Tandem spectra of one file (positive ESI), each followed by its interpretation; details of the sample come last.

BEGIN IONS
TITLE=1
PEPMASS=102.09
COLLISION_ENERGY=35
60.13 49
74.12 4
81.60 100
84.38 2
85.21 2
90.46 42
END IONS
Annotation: Ion formula probably C5H12NO+. This scan alone may not settle the call. Retention time: 1537 s.

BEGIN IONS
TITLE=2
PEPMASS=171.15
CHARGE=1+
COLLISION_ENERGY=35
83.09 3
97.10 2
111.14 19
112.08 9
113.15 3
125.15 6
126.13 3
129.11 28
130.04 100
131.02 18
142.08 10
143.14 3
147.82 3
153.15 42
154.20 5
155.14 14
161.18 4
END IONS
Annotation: Ion formula probably C9H19N2O+. This scan alone may not settle the call. Retention time: 1538 s.

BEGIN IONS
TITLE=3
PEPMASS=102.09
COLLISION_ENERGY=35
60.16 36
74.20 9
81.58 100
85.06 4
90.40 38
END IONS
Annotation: Ion formula probably C5H12NO+. This scan alone may not settle the call. Retention time: 1540 s.

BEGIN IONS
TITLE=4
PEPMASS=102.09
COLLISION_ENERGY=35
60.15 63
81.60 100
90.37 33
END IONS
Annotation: Ion formula probably C5H12NO+. This scan alone may not settle the call. Retention time: 1541 s.

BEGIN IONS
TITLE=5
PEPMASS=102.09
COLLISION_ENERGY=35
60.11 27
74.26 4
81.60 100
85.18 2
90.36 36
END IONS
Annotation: Ion formula probably C5H12NO+. This scan alone may not settle the call. Retention time: 1545 s.

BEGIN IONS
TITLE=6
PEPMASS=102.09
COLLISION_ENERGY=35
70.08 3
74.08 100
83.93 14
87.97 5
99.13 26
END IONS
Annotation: Ion formula probably C5H12NO+. Retention time: 1547 s.

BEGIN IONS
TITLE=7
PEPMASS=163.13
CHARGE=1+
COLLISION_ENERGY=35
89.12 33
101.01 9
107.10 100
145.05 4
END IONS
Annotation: Ion formula probably C8H19O3+. This scan alone may not settle the call. Retention time: 1567 s.

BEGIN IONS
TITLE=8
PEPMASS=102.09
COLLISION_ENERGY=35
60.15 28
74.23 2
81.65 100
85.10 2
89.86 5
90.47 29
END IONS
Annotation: Ion formula probably C5H12NO+. This scan alone may not settle the call. Retention time: 1573 s.

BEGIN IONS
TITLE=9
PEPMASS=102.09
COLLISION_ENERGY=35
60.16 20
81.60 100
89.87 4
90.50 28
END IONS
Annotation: Ion formula probably C5H12NO+. This scan alone may not settle the call. Retention time: 1579 s.

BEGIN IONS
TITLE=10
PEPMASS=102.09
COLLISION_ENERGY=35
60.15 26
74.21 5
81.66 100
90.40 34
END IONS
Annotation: Ion formula probably C5H12NO+. This scan alone may not settle the call. Retention time: 1581 s.

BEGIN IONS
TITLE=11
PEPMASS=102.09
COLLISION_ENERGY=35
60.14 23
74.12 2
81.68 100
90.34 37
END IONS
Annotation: Composition C5H12NO+; not identified further. This scan alone may not settle the call. Retention time: 1586 s.

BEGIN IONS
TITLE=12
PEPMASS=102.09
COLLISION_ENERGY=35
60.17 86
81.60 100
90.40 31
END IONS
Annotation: Composition C5H12NO+; not identified further. This scan alone may not settle the call. Retention time: 1593 s.

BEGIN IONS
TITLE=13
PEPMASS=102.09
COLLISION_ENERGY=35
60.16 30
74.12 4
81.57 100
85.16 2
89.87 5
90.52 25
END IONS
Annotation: Ion formula probably C5H12NO+. This scan alone may not settle the call. Retention time: 1598 s.

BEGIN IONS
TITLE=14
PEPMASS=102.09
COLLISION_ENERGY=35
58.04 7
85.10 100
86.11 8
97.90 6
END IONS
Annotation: Ion formula probably C5H12NO+. This scan alone may not settle the call. Retention time: 1600 s.

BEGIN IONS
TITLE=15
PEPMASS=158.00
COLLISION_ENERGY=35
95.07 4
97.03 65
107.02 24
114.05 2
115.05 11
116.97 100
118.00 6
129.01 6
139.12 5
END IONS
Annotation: Likely inorganic or metal-containing ion. This scan alone may not settle the call. Estimated probability 0.77. Retention time: 1603 s.

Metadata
Listed for the study as a whole: Physcomitrium patens, blank sample
Acquired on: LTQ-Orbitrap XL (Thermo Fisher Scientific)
This injection: tissue: gametophore; treatment: 18O treatment; organism: Physcomitrium patens
Data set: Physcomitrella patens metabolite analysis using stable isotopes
